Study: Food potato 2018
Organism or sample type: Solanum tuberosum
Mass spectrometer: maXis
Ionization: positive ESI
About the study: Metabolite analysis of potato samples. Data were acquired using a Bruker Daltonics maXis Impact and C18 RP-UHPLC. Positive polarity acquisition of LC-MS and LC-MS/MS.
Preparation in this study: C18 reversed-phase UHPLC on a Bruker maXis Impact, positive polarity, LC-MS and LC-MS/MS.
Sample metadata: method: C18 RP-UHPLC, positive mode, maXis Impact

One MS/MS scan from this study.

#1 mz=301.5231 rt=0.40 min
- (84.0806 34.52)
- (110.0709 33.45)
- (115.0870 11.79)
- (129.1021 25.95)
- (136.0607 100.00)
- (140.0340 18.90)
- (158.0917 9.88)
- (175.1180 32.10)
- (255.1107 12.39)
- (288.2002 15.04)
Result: By mass alone: 84.0806 C5H10N+. Often a marker: 84.0806 (lysine or pipecolate immonium); isomers are possible.
